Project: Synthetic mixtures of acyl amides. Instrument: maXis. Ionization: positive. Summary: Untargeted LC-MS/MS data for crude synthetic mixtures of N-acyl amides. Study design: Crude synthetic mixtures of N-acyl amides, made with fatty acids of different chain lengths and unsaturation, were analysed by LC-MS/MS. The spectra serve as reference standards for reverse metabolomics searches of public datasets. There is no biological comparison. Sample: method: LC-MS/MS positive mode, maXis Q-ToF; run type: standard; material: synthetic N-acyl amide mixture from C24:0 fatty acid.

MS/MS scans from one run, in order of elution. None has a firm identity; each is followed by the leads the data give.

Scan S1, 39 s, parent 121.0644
105.0447   100, 77.0382   97 [C6H5+ loss of C2H4O], 91.0539   72 [C7H7+ loss of CH2O], 103.0535   50 [C8H7+ loss of H2O], 95.0476   41, 94.0405   29 [C6H6O+•], 92.0572   13, 121.0644   12 [C8H9O+ (precursor)], 78.0451   8, 102.0448   6, 93.0666   5
Call: Ion formula C8H9O+; adduct and structure open. Confidence 1.00.

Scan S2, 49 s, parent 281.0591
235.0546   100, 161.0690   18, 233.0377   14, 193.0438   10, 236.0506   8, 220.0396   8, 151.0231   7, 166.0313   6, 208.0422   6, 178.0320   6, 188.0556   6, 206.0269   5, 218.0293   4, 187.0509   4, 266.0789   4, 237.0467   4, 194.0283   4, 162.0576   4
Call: Ion formula C12H13N2O4S+; adduct and structure open. This scan alone may not settle the call.

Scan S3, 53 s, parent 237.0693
208.0421   100 [C10H10NO2S+ loss of CH3N], 178.0316   75 [C9H8NOS+ loss of C2H5NO], 162.0791   52 [C9H10N2O+•], 237.0687   52 [C11H13N2O2S+ (precursor)], 166.0334   41, 180.0485   26, 146.0582   25, 149.0058   24 [C8H5OS+ loss of C3H8N2O], 195.0573   22 [C9H11N2OS+ loss of C2H2O], 194.0295   21, 220.0416   20 [C11H10NO2S+ loss of NH3], 135.0660   17, 147.0653   16, 192.0456   14, 163.0203   11 [C9H7OS+ loss of C2H6N2O], 209.0447   10, 121.0114   9, 138.0370   9 [C7H8NS+ loss of C4H5NO2], 151.0221   9, 164.0502   8, 135.0898   7, 150.0384   7
Call: Ion formula probably C11H13N2O2S+. This spectrum alone may not be enough to confirm it. Confidence 0.80.

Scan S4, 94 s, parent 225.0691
149.0051   100 [C8H5OS+ loss of C2H8N2O], 180.0471   69 [C9H10NOS+ loss of CH3NO], 166.0324   56 [C8H8NOS+ loss of C2H5NO], 208.0423   54 [C10H10NO2S+ loss of NH3], 121.0114   40, 147.0671   37 [C9H9NO+•], 146.0612   29, 162.0377   28, 134.0588   21 [C8H8NO+ loss of C2H5NOS], 133.0515   20 [C8H7NO+•], 106.0639   19 [C7H8N+ loss of C3H5NO2S], 136.0742   19, 151.0185   16, 139.0207   16 [C7H7OS+ loss of C3H6N2O], 135.0689   16, 150.0095   15, 135.0275   15, 153.0373   12 [C8H9OS+ loss of C2H4N2O], 123.0256   12, 119.0497   11, 163.0223   8, 167.0355   8
Call: Ion formula probably C10H13N2O2S+. Another ion of the same compound would help confirm this. Confidence 0.90.

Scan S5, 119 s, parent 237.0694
178.0318   100 [C9H8NOS+ loss of C2H5NO], 208.0441   56, 166.0318   38 [C8H8NOS+ loss of C3H5NO], 237.0685   35 [C11H13N2O2S+ (precursor)], 180.0488   24, 195.0607   19, 150.0373   16 [C8H8NS+ loss of C3H5NO2], 149.0054   14 [C8H5OS+ loss of C3H8N2O], 203.9387   12, 163.0210   11 [C9H7OS+ loss of C2H6N2O], 192.0459   10, 194.0290   10, 164.0921   9, 151.0214   8 [C8H7OS+ loss of C3H6N2O], 179.0360   8, 162.0773   8, 146.0598   8 [C9H8NO+ loss of C2H5NOS], 147.0677   7, 210.0612   7, 152.0176   6, 167.0639   6 [C8H11N2S+ loss of C3H2O2], 183.9102   6
Call: Ion formula probably C11H13N2O2S+. This spectrum alone may not be enough to confirm it. Confidence 0.82.

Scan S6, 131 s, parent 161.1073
144.0804   100 [C10H10N+ loss of NH3], 143.0725   40 [C10H9N+•], 117.0685   16 [C9H9+ loss of CH4N2], 115.0538   15 [C9H7+ loss of CH6N2], 145.0838   12, 155.0606   11, 91.0539   7 [C7H7+ loss of C3H6N2], 127.0556   3
Call: Likely Tryptamine, NCCc1c[nH]c2ccccc12 (C10H12N2, [M+H]+). Likely class: Indoles and derivatives. Confidence 0.83.
Structure candidates for C10H12N2 [M+H]+, most likely first: Tryptamine, NCCc1c[nH]c2ccccc12, p=0.83; not listed, p=0.17

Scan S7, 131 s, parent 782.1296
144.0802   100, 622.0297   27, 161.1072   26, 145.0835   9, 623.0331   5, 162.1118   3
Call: By mass alone: 161.1072 C10H13N2+, 144.0802 C10H10N+.

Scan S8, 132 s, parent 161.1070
144.0801   100 [C10H10N+ loss of NH3], 143.0722   35 [C10H9N+•], 117.0678   17, 115.0535   16 [C9H7+ loss of CH6N2], 155.0605   12, 145.0832   10, 91.0535   4 [C7H7+ loss of C3H6N2], 116.0594   4, 128.0520   4, 127.0535   4
Call: Likely Tryptamine, NCCc1c[nH]c2ccccc12 (C10H12N2, [M+H]+). Likely class: Indoles and derivatives. Confidence 0.83.
Structure candidates for C10H12N2 [M+H]+, most likely first: Tryptamine, NCCc1c[nH]c2ccccc12, p=0.83; not listed, p=0.17

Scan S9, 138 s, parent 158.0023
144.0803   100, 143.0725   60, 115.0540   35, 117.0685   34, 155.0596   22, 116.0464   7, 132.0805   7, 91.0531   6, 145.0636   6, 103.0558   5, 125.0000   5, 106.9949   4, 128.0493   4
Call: No annotation.

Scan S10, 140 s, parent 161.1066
144.0798   100 [C10H10N+ loss of NH3], 143.0720   51 [C10H9N+•], 115.0534   27 [C9H7+ loss of CH6N2], 117.0672   22, 145.0842   16, 155.0585   14, 91.0534   10 [C7H7+ loss of C3H6N2], 128.0510   5, 127.0534   4, 116.0577   4, 142.0644   4
Call: Likely Tryptamine, NCCc1c[nH]c2ccccc12 (C10H12N2, [M+H]+). Likely class: Indoles and derivatives. Confidence 0.83.
Structure candidates for C10H12N2 [M+H]+, most likely first: Tryptamine, NCCc1c[nH]c2ccccc12, p=0.83; not listed, p=0.17

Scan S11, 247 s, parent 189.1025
144.0801   100 [C10H10N+ loss of CH3NO], 143.0722   19 [C10H9N+•], 117.0690   15 [C9H9+ loss of C2H4N2O], 115.0529   9 [C9H7+ loss of C2H6N2O], 145.0815   8, 155.0612   6
Call: Tentatively N-[2-(1H-indol-3-yl)ethyl]formamide, O=CNCCc1c[nH]c2ccccc12 (C11H12N2O, [M+H]+). Likely class: Indoles and derivatives. Confidence 0.55.
Structure candidates for C11H12N2O [M+H]+, most likely first: N-[2-(1H-indol-3-yl)ethyl]formamide, O=CNCCc1c[nH]c2ccccc12, p=0.55; N-[1-(1H-indol-3-yl)ethyl]formamide, CC(NC=O)c1c[nH]c2ccccc12, p=0.06; not listed, p=0.39

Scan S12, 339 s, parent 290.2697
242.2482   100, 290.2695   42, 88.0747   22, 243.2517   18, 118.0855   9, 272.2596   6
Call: Ion formula probably C16H36NO3+.

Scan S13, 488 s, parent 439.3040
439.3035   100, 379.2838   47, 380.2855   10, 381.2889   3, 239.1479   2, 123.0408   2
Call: Ranked ion formulas (unconfirmed): C25H43O6+ (score 0.09, explains 50%).

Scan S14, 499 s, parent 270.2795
270.2791   100 [C17H36NO+ (precursor)], 200.2003   55 [C12H26NO+ loss of C5H10], 88.0750   8 [C4H10NO+ loss of C13H26], 201.2045   8, 102.0910   7 [C5H12NO+ loss of C12H24], 144.1369   3 [C8H18NO+ loss of C9H18], 116.1069   2 [C6H14NO+ loss of C11H22], 158.1557   2, 81.0664   2, 97.1013   2
Call: C17H36NO+; most likely C17H35NO as [M+H]+. No structure assigned. Likely class: Fatty Acyls. Confidence 0.99.
Structure candidates for C17H35NO [M+H]+, most likely first: amylamine-C12:0, CCCCCCCCCCCC(=O)NCCCCC, p=0.30; not listed, p=0.70

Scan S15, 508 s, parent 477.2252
279.0634   100 [C17H11O4+ loss of C10H23NaO2], 477.2253   76 [C27H34NaO6+ (precursor)], 280.0660   16, 111.1161   10 [C8H15+], 389.1713   6 [C23H26NaO4+ loss of C4H8O2], 171.0062   3
Call: [M+Na]+ of C27H34O6; a weak lead is CC(C)C(=O)OCC(C)(C)C(OC(=O)c1ccccc1C(=O)OCc1ccccc1)C(C)C or something close to it. Confidence 0.55.
Structure candidates for C27H34O6 [M+Na]+, most likely first: CC(C)C(=O)OCC(C)(C)C(OC(=O)c1ccccc1C(=O)OCc1ccccc1)C(C)C, p=0.55; CCCC(=O)OCC(C)(C)C(OC(=O)c1ccccc1C(=O)OCc1ccccc1)C(C)C, p=0.08; CC(C)C(=O)OC(C(C)C)C(C)(C)COC(=O)c1ccccc1C(=O)OCc1ccccc1 (in silico), p=0.03; not listed, p=0.34

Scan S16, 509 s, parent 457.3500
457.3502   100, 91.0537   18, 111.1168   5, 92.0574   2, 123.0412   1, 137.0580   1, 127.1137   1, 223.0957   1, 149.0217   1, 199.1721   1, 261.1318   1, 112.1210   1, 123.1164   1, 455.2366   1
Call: By mass alone: 111.1168 C8H15+, 91.0537 C7H7+.

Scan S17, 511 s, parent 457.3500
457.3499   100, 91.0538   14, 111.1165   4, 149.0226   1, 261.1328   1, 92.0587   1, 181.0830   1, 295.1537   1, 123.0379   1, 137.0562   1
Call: By mass alone: 111.1165 C8H15+, 91.0538 C7H7+. Ranked ion formulas (unconfirmed): C24H50NaO6+ (score 0.13, explains 77%).

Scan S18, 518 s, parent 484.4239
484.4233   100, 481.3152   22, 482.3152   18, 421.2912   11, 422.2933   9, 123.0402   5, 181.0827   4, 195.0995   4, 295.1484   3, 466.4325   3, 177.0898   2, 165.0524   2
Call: Ion formula C29H55N3NaO+; adduct and structure open. Another ion of the same compound would help confirm this.

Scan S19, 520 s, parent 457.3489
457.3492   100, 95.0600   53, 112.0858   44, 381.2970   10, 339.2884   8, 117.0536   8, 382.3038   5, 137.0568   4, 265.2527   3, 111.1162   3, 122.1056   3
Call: By mass alone: 117.0536 C5H9O3+, 112.0858 C5H10N3+, 111.1162 C8H15+, 95.0600 C5H7N2+.

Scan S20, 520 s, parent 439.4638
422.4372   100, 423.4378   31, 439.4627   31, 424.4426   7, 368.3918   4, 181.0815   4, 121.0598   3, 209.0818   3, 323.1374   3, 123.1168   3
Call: C28H59N2O+; most likely C28H58N2O as [M+H]+. No structure assigned.

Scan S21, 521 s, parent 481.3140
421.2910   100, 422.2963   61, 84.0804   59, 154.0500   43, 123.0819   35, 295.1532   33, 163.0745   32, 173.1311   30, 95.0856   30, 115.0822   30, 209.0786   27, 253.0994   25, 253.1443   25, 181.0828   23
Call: Mass differences fit C2H4O2 to 421.2910. By mass alone: 173.1311 C13H17+, 154.0500 C7H8NO3+, 95.0856 C7H11+, 84.0804 C5H10N+.

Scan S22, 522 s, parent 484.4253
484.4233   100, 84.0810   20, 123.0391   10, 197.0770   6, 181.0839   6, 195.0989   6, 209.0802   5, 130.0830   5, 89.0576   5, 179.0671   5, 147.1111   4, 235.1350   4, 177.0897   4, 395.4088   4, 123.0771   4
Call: Ion formula probably C29H55N3NaO+. Another ion of the same compound would help confirm this.
